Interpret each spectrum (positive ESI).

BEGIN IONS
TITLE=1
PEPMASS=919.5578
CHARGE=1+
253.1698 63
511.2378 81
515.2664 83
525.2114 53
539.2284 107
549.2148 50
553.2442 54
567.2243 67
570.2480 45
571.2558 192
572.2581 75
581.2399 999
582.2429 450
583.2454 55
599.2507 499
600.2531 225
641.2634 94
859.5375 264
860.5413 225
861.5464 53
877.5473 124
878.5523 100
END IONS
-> Ion formula probably C55H75N4O8+. A better scan would help confirm this. Retention time: 6.2 min.
Fragment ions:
- 253.1698 = C17H21N2+
- 539.2284 = C31H31N4O5+
- 549.2148 = C32H29N4O5+
- 553.2442 = C32H33N4O5+
- 567.2243 = C32H31N4O6+
- 570.2480 = C34H36NO7+
- 571.2558 = C32H35N4O6+
- 581.2399 = C33H33N4O6+
- 599.2507 = C33H35N4O7+
- 641.2634 = C35H37N4O8+
- 859.5375 = C53H71N4O6+ (loss of C2H4O2)
- 860.5413 = C53H72N4O6+•
- 877.5473 = C53H73N4O7+ (loss of C2H2O)

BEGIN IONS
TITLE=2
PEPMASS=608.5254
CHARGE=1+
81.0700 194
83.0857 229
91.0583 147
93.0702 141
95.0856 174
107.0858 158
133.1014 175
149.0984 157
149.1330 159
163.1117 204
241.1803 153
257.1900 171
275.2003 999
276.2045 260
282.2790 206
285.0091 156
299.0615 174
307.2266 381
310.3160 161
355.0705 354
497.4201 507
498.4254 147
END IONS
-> Ion formula probably C37H70NO5+. Retention time: 6.2 min.
Fragment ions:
- 81.0700 = C6H9+
- 83.0857 = C6H11+
- 93.0702 = C7H9+
- 95.0856 = C7H11+
- 107.0858 = C8H11+
- 133.1014 = C10H13+
- 149.1330 = C11H17+
- 163.1117 = C11H15O+
- 241.1803 = C14H25O3+
- 257.1900 = C18H25O+
- 275.2003 = C18H27O2+
- 282.2790 = C18H36NO+
- 307.2266 = C19H31O3+
- 497.4201 = C30H57O5+

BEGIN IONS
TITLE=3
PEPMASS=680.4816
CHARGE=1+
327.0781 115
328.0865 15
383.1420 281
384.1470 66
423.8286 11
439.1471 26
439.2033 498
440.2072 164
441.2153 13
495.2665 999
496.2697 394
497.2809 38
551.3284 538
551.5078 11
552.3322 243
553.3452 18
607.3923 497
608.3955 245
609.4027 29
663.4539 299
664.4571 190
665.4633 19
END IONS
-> Likely Tris(2,4-di-tert-butylphenyl)phosphate, CC(C)(C)c1ccc(OP(=O)(Oc2ccc(C(C)(C)C)cc2C(C)(C)C)Oc2ccc(C(C)(C)C)cc2C(C)(C)C)c(C(C)(C)C)c1 (C42H63O4P, [M+NH4]+). Class: Organic phosphoric acids and derivatives. Retention time: 6.2 min.
Chance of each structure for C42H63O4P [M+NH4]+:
- Tris(2,4-di-tert-butylphenyl)phosphate, CC(C)(C)c1ccc(OP(=O)(Oc2ccc(C(C)(C)C)cc2C(C)(C)C)Oc2ccc(C(C)(C)C)cc2C(C)(C)C)c(C(C)(C)C)c1: 86%
- not listed: 14%
Fragment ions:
- 327.0781 = C18H16O4P+
- 383.1420 = C22H24O4P+
- 439.2033 = C26H32O4P+
- 495.2665 = C30H40O4P+
- 551.3284 = C34H48O4P+
- 607.3923 = C38H56O4P+ (loss of C4H11N)
- 663.4539 = C42H64O4P+ (loss of NH3)

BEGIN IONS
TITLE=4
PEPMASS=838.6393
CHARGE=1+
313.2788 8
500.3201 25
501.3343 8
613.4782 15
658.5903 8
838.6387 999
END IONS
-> Probably HexCer 40:1;O4, C46H89NO10, as [M+Na]+. This ion alone may not settle the call. Retention time: 6.3 min.
Fragment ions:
- 313.2788 = C22H35N+•
- 838.6387 = precursor

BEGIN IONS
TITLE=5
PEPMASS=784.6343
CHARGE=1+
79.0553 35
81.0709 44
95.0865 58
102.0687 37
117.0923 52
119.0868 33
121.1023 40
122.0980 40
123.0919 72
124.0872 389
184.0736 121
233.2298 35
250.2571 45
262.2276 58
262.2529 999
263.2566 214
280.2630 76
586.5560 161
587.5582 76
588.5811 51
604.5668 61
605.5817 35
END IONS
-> Fragments with one fitting formula: 123.0919 C7H11N2+, 95.0865 C7H11+. Retention time: 6.0 min.

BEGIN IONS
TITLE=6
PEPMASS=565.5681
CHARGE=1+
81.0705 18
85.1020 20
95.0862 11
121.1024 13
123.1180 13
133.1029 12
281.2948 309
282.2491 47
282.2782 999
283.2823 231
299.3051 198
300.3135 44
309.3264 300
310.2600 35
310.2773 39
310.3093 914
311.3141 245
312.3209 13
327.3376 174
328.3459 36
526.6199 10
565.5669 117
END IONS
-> Likely N-[2-(hexadecanoylamino)ethyl]octadecanamide, CCCCCCCCCCCCCCCCCC(=O)NCCNC(=O)CCCCCCCCCCCCCCC or a close isomer (C36H72N2O2, [M+H]+). Class: Fatty Acyls. Retention time: 6.1 min.
Chance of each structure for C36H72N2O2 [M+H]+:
- N-[2-(hexadecanoylamino)ethyl]octadecanamide, CCCCCCCCCCCCCCCCCC(=O)NCCNC(=O)CCCCCCCCCCCCCCC: 73%
- not listed: 27%
Fragment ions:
- 281.2948 = C18H37N2+
- 282.2782 = C18H36NO+
- 299.3051 = C18H39N2O+
- 309.3264 = C20H41N2+
- 310.3093 = C20H40NO+
- 327.3376 = C20H43N2O+
- 565.5669 = precursor

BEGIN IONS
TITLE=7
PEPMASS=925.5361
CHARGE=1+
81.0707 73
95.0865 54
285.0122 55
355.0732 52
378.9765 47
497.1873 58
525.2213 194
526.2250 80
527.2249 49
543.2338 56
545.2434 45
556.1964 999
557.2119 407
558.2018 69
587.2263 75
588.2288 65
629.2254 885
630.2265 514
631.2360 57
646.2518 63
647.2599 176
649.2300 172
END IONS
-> Fragments with one fitting formula: 95.0865 C7H11+, 81.0707 C6H9+. Retention time: 6.2 min.

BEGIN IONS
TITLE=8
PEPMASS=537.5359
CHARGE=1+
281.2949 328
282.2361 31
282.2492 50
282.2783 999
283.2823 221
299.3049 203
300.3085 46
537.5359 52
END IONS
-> [M+H]+ of C34H68N2O2; a weak lead is N-[2-(hexadecanoylamino)ethyl]hexadecanamide, CCCCCCCCCCCCCCCC(=O)NCCNC(=O)CCCCCCCCCCCCCCC or something close to it. Class: Fatty Acyls. Retention time: 6.1 min.
Chance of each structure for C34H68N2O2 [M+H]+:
- N-[2-(hexadecanoylamino)ethyl]hexadecanamide, CCCCCCCCCCCCCCCC(=O)NCCNC(=O)CCCCCCCCCCCCCCC: 68%
- not listed: 32%
Fragment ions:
- 281.2949 = C18H37N2+
- 282.2783 = C18H36NO+
- 299.3049 = C18H39N2O+
- 537.5359 = precursor

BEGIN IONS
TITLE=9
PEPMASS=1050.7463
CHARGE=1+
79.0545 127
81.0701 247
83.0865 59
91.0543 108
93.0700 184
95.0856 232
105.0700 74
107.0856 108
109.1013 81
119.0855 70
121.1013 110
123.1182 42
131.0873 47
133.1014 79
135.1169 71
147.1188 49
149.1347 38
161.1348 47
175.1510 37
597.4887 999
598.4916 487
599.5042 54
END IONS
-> Fragments with one fitting formula: 135.1169 C10H15+, 133.1014 C10H13+, 121.1013 C9H13+, 119.0855 C9H11+, 109.1013 C8H13+, 107.0856 C8H11+, 105.0700 C8H9+, 95.0856 C7H11+, 93.0700 C7H9+, 91.0543 C7H7+, 83.0865 C6H11+, 81.0701 C6H9+, 79.0545 C6H7+. Retention time: 6.1 min.

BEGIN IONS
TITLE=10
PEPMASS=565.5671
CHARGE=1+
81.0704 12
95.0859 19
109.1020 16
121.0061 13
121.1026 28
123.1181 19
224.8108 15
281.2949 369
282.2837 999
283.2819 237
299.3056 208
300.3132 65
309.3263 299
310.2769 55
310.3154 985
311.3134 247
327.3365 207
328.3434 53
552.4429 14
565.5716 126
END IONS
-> Ion formula probably C36H73N2O2+. A better scan would help confirm this. Some main peaks are unassigned, so the spectrum may be mixed. Retention time: 6.3 min.

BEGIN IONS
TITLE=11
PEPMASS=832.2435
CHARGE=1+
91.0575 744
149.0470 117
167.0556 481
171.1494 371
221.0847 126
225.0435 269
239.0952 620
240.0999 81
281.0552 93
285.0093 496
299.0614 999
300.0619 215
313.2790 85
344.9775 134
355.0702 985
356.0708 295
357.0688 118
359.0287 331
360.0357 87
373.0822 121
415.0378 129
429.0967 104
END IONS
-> Reads as siloxane background ion. Retention time: 6.0 min.

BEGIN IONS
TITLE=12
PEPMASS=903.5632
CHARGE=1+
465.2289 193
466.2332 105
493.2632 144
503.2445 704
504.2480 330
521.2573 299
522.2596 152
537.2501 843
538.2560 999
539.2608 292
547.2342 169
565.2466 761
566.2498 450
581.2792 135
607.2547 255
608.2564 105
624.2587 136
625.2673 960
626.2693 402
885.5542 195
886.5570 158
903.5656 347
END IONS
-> Ion formula probably C55H75N4O7+. A better scan would help confirm this. Retention time: 6.2 min.
Fragment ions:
- 466.2332 = C26H32N3O5+
- 522.2596 = C29H36N3O6+
- 537.2501 = C32H33N4O4+
- 538.2560 = C29H36N3O7+
- 547.2342 = C33H31N4O4+
- 565.2466 = C33H33N4O5+
- 566.2498 = C33H34N4O5+•
- 581.2792 = C34H37N4O5+
- 607.2547 = C35H35N4O6+
- 624.2587 = C35H36N4O7+•
- 625.2673 = C35H37N4O7+
- 885.5542 = C55H73N4O6+ (loss of H2O)
- 886.5570 = C55H74N4O6+•
- 903.5656 = precursor

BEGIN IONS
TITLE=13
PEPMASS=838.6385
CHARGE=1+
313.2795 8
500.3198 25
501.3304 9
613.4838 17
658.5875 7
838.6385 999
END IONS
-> Probably HexCer 40:1;O4, C46H89NO10, as [M+Na]+. This ion alone may not settle the call. Retention time: 6.1 min.

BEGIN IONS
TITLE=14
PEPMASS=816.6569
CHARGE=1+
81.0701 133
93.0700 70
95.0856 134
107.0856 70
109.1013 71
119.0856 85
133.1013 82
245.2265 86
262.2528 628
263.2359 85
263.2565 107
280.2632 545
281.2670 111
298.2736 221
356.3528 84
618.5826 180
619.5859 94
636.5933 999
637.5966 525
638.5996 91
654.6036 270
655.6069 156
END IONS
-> Ion C46H90NO10+, likely [M+H]+ of C46H89NO10; structure open. Retention time: 6.1 min.
Fragment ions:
- 81.0701 = C6H9+
- 93.0700 = C7H9+
- 95.0856 = C7H11+
- 107.0856 = C8H11+
- 109.1013 = C8H13+
- 119.0856 = C9H11+
- 133.1013 = C10H13+
- 245.2265 = C18H29+
- 262.2528 = C18H32N+
- 263.2359 = C18H31O+
- 280.2632 = C18H34NO+
- 298.2736 = C18H36NO2+
- 356.3528 = C22H46NO2+
- 618.5826 = C40H76NO3+
- 619.5859 = C44H75O+
- 636.5933 = C40H78NO4+
- 637.5966 = C44H77O2+
- 654.6036 = C40H80NO5+
- 655.6069 = C44H79O3+

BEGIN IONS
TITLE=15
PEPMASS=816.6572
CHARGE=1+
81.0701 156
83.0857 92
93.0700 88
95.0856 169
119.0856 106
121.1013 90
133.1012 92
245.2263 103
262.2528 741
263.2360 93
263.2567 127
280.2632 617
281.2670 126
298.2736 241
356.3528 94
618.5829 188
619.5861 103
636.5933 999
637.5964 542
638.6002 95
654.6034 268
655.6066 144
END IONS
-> Ion C46H90NO10+, likely [M+H]+ of C46H89NO10; structure open. Retention time: 6.2 min.
Fragment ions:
- 81.0701 = C6H9+
- 83.0857 = C6H11+
- 93.0700 = C7H9+
- 95.0856 = C7H11+
- 119.0856 = C9H11+
- 121.1013 = C9H13+
- 133.1012 = C10H13+
- 245.2263 = C18H29+
- 262.2528 = C18H32N+
- 263.2360 = C18H31O+
- 280.2632 = C18H34NO+
- 298.2736 = C18H36NO2+
- 356.3528 = C22H46NO2+
- 618.5829 = C40H76NO3+
- 636.5933 = C40H78NO4+
- 637.5964 = C44H77O2+
- 654.6034 = C40H80NO5+
- 655.6066 = C44H79O3+

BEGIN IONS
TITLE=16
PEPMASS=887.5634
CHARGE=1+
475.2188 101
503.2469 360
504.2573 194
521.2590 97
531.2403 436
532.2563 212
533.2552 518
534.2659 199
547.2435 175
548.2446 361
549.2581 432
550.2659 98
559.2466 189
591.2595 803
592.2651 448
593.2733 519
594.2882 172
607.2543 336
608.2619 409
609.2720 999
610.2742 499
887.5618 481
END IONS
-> Ion C55H75N4O6+, likely [M+H]+ of C55H74N4O6; structure open. Class: Tetrapyrroles and derivatives. Retention time: 6.1 min.
Fragment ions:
- 475.2188 = C35H27N2+
- 503.2469 = C32H31N4O2+
- 531.2403 = C33H31N4O3+
- 532.2563 = C31H36N2O6+•
- 533.2552 = C33H33N4O3+
- 534.2659 = C35H36NO4+
- 548.2446 = C35H34NO5+
- 559.2466 = C37H35O5+
- 591.2595 = C35H35N4O5+
- 593.2733 = C35H37N4O5+
- 594.2882 = C37H40NO6+
- 607.2543 = C35H35N4O6+
- 608.2619 = C35H36N4O6+•
- 609.2720 = C35H37N4O6+
- 887.5618 = precursor

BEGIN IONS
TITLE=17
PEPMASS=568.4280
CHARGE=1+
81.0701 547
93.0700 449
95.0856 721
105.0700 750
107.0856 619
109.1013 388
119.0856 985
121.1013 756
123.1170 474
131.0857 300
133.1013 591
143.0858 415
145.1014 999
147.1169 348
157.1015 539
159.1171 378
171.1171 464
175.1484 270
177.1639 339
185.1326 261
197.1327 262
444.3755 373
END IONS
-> Tentative formulas, best first: C36H59NO2P+ (100% of fragment height). Fragments with one fitting formula: 171.1171 C13H15+, 159.1171 C12H15+, 157.1015 C12H13+, 147.1169 C11H15+, 145.1014 C11H13+, 143.0858 C11H11+, 133.1013 C10H13+, 131.0857 C10H11+, 123.1170 C9H15+, 121.1013 C9H13+, 119.0856 C9H11+, 109.1013 C8H13+, 107.0856 C8H11+, 105.0700 C8H9+, 95.0856 C7H11+, 93.0700 C7H9+, 81.0701 C6H9+. Retention time: 6.2 min.

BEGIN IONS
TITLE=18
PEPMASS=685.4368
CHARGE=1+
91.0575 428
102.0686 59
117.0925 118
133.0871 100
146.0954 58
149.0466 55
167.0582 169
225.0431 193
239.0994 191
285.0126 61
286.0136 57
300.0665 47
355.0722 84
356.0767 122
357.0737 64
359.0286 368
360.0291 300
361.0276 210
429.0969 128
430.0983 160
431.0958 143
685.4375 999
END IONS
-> Reads as siloxane background ion. Retention time: 6.1 min.

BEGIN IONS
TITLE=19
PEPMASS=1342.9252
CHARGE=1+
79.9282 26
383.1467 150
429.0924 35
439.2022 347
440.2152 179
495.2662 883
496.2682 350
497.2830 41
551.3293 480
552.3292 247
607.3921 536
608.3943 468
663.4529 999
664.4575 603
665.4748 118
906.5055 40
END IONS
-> Composition C84H130NO8P2+; not identified further. This ion alone may not settle the call. Some main peaks are unassigned, so the spectrum may be mixed. Retention time: 6.1 min.

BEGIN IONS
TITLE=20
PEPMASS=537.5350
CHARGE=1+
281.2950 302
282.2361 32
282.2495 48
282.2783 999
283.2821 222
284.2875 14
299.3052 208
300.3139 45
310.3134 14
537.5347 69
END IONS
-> [M+H]+ of C34H68N2O2; a weak lead is N-[2-(hexadecanoylamino)ethyl]hexadecanamide, CCCCCCCCCCCCCCCC(=O)NCCNC(=O)CCCCCCCCCCCCCCC or something close to it. Class: Fatty Acyls. Retention time: 6.2 min.
Chance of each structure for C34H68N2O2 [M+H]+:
- N-[2-(hexadecanoylamino)ethyl]hexadecanamide, CCCCCCCCCCCCCCCC(=O)NCCNC(=O)CCCCCCCCCCCCCCC: 68%
- not listed: 32%
Fragment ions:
- 281.2950 = C18H37N2+
- 282.2783 = C18H36NO+
- 299.3052 = C18H39N2O+
- 537.5347 = precursor

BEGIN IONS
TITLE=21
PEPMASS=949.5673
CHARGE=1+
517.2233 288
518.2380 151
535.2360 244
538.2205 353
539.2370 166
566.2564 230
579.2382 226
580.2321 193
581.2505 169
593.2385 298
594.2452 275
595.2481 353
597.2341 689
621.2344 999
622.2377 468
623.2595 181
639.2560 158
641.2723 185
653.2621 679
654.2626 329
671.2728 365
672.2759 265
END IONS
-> Not annotated. Retention time: 6.2 min.

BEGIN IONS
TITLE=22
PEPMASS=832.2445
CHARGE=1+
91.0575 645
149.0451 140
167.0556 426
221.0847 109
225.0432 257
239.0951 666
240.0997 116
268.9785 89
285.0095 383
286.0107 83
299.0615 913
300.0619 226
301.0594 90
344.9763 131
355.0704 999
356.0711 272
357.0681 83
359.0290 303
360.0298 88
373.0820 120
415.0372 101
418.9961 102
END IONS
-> Reads as siloxane background ion. Retention time: 6.1 min.

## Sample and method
Organism or sample type: Zea mays with Bacillus subtilis
MS platform: Q-Exactive
Preparation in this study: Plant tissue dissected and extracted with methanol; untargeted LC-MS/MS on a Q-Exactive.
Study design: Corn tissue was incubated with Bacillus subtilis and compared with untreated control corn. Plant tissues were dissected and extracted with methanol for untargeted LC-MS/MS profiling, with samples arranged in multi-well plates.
Sample: material: corn plant tissue; extract: methanol; treatment: Bacillus subtilis inoculation
Title: Corn-Bacillus Interaction V
